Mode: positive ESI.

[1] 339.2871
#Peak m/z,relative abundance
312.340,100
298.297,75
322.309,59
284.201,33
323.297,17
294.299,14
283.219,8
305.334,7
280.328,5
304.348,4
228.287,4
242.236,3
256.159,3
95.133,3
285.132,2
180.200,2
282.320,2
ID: Tentative composition C21H39O3+. A better scan would help confirm this. Some main peaks are unassigned, so the spectrum may be mixed. Observed at 1275 s.

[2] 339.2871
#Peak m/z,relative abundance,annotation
283.186,100,
321.278,95,C21H37O2+
339.288,81,C21H39O3+ precursor
293.283,66,C20H37O+
283.160,42,
109.101,30,C8H13+
149.059,20,
123.117,20,C9H15+
95.085,17,C7H11+
165.163,16,C12H21+
97.101,16,C7H13+
137.132,16,C10H17+
111.116,14,C8H15+
151.148,12,C11H19+
121.101,11,C9H13+
135.116,10,C10H15+
303.267,8,C21H35O+
163.147,8,C12H19+
149.132,7,C11H17+
177.164,7,C13H21+
137.096,6,C9H13O+
191.179,6,C14H23+
125.132,6,C9H17+
193.195,5,C14H25+
177.126,5,C12H17O+
119.085,5,C9H11+
107.085,4,C8H11+
125.096,4,C8H13O+
105.069,4,C8H9+
125.060,4,C7H9O2+
195.138,4,C12H19O2+
167.106,4,
155.107,4,
163.112,4,
151.111,4,
265.251,4,
ID: Ion formula C21H39O3+; adduct and structure open. (p = 0.91). Observed at 1275 s.

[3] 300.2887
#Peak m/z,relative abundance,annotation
300.289,100,C18H38NO2+ precursor
283.262,93,C18H35O2+
282.278,34,C18H36NO+
95.085,12,C7H11+
239.236,11,C16H31O+
282.315,8,
109.101,7,C8H13+
123.116,7,C9H15+
140.143,4,C9H18N+
97.100,3,
137.132,3,
263.733,3,
272.295,2,
ID: Tentatively Palmitoylethanolamide, CCCCCCCCCCCCCCCC(=O)NCCO or a related isomer (C18H37NO2, [M+H]+). Class: Organonitrogen compounds. (p = 0.59). Observed at 1277 s.
Chance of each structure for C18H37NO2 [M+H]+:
  Palmitoylethanolamide, CCCCCCCCCCCCCCCC(=O)NCCO (59%)
  2-aminoethyl hexadecanoate, CCCCCCCCCCCCCCCC(=O)OCCN (3%)
  not listed (38%)

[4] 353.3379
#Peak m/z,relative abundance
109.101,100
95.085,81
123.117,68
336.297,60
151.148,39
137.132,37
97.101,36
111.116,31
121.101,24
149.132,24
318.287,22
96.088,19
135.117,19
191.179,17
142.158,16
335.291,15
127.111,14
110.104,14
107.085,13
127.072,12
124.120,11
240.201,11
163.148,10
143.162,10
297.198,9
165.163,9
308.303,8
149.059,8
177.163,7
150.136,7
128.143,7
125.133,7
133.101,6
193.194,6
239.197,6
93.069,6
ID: Small ions: 151.148 C11H19+, 149.132 C11H17+, 142.158 C9H20N+, 137.132 C10H17+, 135.117 C10H15+, 133.101 C10H13+, 128.143 C8H18N+, 127.111 C8H15O+, 125.133 C9H17+, 123.117 C9H15+, 121.101 C9H13+, 111.116 C8H15+, 109.101 C8H13+, 107.085 C8H11+, 97.101 C7H13+, 95.085 C7H11+, 93.069 C7H9+. Observed at 1281 s.

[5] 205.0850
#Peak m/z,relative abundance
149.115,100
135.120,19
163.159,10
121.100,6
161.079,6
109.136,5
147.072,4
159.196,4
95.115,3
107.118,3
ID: Ion formula C12H13O3+; adduct and structure open. A better scan would help confirm this. Some main peaks are unassigned, so the spectrum may be mixed. Observed at 1285 s.

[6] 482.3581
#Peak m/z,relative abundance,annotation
104.107,100,C5H14NO+
184.073,30,C5H15NO4P+
482.359,29,C24H53NO6P+ precursor
124.999,5,C2H6O4P+
341.304,3,
ID: Likely the lipid LPC O-16:0 (C24H52NO6P, [M+H]+). (p = 0.83). Observed at 1289 s.

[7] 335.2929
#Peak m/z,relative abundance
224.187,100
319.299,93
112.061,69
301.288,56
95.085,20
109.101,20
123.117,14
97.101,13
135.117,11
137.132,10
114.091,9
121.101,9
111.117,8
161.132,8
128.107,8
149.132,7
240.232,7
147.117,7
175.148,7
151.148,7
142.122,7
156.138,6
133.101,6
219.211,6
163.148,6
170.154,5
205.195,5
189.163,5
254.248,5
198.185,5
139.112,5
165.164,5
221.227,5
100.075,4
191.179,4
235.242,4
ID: C22H39O2+; most likely C22H38O2 as [M+H]+. No structure assigned. Observed at 1293 s.

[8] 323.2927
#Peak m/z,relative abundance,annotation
323.295,100,C21H39O2+ precursor
123.116,76,C9H15+
109.101,57,C8H13+
95.085,32,C7H11+
265.252,30,C18H33O+
151.148,25,C11H19+
281.283,25,C19H37O+
137.132,24,C10H17+
305.283,24,C21H37O+
165.163,19,C12H21+
121.101,18,C9H13+
163.147,15,C12H19+
149.132,15,C11H17+
111.116,12,C8H15+
97.101,12,C7H13+
135.117,12,C10H15+
191.179,12,C14H23+
305.246,11,
111.080,10,C7H11O+
287.273,9,C21H35+
177.164,9,C13H21+
107.085,8,C8H11+
179.178,7,C13H23+
99.080,7,C6H11O+
179.144,6,
127.111,6,C8H15O+
161.132,5,C12H17+
141.127,5,C9H17O+
139.111,5,C9H15O+
125.132,5,C9H17+
125.095,5,C8H13O+
203.179,5,
181.158,5,C12H21O+
165.126,5,C11H17O+
217.195,4,
123.080,4,C8H11O+
ID: Ion formula C21H39O2+; adduct and structure open. A better scan would help confirm this. (p = 0.93). Observed at 1294 s.

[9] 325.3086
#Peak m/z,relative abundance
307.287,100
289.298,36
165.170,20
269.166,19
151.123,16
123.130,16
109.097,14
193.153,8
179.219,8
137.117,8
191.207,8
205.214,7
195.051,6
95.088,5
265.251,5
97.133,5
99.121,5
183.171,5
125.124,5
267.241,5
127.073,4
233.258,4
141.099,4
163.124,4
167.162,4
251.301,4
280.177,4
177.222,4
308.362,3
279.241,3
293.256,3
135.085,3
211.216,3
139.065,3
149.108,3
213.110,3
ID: Ion formula C21H41O2+; adduct and structure open. A better scan would help confirm this. Some main peaks are unassigned, so the spectrum may be mixed. Observed at 1297 s.

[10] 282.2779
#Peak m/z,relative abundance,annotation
282.278,100,C18H36NO+ precursor
247.241,26,C18H31+
265.252,23,C18H33O+
97.101,9,C7H13+
135.117,9,C10H15+
114.091,9,C6H12NO+
149.132,8,C11H17+
128.107,8,C7H14NO+
111.116,7,C8H15+
95.085,7,C7H11+
109.101,6,C8H13+
121.101,6,C9H13+
163.148,5,
142.122,5,C8H16NO+
100.075,5,C5H10NO+
139.111,4,C9H15O+
156.138,4,C9H18NO+
123.116,4,C9H15+
111.080,4,C7H11O+
177.164,4,
184.169,3,C11H22NO+
97.064,3,C6H9O+
125.096,3,C8H13O+
226.216,3,C14H28NO+
137.132,3,C10H17+
170.153,3,C10H20NO+
191.179,3,
151.148,3,C11H19+
198.185,3,C12H24NO+
153.127,3,C10H17O+
212.200,3,C13H26NO+
125.132,3,C9H17+
107.085,2,C8H11+
165.164,2,C12H21+
167.143,2,C11H19O+
240.231,1,C15H30NO+
ID: Tentatively the lipid FA 18:1 amide (C18H35NO, [M+H]+). (p = 0.53). Observed at 1301 s.

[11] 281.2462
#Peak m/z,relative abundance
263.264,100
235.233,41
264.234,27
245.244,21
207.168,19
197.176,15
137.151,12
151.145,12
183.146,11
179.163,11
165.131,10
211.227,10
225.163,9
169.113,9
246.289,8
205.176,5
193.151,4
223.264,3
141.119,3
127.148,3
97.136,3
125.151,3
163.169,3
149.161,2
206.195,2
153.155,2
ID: Ion formula C18H33O2+; adduct and structure open. A better scan would help confirm this. Some main peaks are unassigned, so the spectrum may be mixed. Observed at 1306 s.

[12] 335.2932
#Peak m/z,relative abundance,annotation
335.293,100,C22H39O2+ precursor
95.085,14,C7H11+
317.283,13,C22H37O+
109.101,11,C8H13+
123.116,11,C9H15+
137.132,5,C10H17+
135.117,4,C10H15+
161.132,4,C12H17+
141.127,4,C9H17O+
121.101,3,C9H13+
151.148,3,C11H19+
149.132,3,C11H17+
97.101,2,C7H13+
299.272,2,C22H35+
179.143,2,C12H19O+
149.059,2,
237.185,2,C15H25O2+
163.148,2,C12H19+
133.101,2,C10H13+
165.163,2,C12H21+
265.215,2,C17H29O2+
209.153,2,C13H21O2+
251.199,2,C16H27O2+
107.085,2,C8H11+
111.116,2,C8H15+
173.132,1,C13H17+
147.117,1,C11H15+
223.169,1,C14H23O2+
279.231,1,C18H31O2+
179.179,1,C13H23+
113.096,1,C7H13O+
187.147,1,
119.085,1,C9H11+
137.096,1,C9H13O+
289.287,1,C21H37+
177.163,1,C13H21+
ID: C22H39O2+; most likely C22H38O2 as [M+H]+. No structure assigned. Class: Fatty Acyls. (p = 0.85). Observed at 1306 s.

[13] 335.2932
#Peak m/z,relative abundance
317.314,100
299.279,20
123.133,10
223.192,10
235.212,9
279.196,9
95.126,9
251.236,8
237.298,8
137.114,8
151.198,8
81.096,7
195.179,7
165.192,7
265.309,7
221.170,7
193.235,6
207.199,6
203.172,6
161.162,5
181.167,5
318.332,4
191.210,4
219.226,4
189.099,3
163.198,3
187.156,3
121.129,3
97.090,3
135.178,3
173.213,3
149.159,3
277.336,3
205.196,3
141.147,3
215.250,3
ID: Ion formula C22H39O2+; adduct and structure open. A better scan would help confirm this. Some main peaks are unassigned, so the spectrum may be mixed. Observed at 1307 s.

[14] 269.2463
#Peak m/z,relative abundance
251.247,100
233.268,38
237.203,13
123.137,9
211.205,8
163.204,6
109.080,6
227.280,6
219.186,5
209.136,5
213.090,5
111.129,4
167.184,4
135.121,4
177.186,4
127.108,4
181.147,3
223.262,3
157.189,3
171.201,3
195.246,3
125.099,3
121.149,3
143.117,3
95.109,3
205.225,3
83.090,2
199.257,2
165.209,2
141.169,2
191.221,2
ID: Tentative composition C17H33O2+. Some main peaks are unassigned, so the spectrum may be mixed. Observed at 1324 s.

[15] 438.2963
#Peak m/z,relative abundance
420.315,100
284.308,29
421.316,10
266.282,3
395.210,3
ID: Ion formula C21H45NO6P+; adduct and structure open. A better scan would help confirm this. Some main peaks are unassigned, so the spectrum may be mixed. Observed at 1330 s.

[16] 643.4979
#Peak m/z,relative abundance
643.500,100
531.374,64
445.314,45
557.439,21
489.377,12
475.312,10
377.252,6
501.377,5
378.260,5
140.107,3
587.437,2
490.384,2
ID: Small ions: 140.107 C8H14NO+. Tentative formulas, best first: C34H67N4O7+ (98% of fragment height). Observed at 1332 s.

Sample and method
Organism or sample type: Homo sapiens
Acquired on: LTQ Orbitrap Velos
Study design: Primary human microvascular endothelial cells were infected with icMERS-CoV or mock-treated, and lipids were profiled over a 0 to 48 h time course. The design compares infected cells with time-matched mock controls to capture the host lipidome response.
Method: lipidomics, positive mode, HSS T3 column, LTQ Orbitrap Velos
Time: 24 h
Material: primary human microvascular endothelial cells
Treatment: icMERS-CoV infection
Extract: MPLEx chloroform phase (lipids)
Project: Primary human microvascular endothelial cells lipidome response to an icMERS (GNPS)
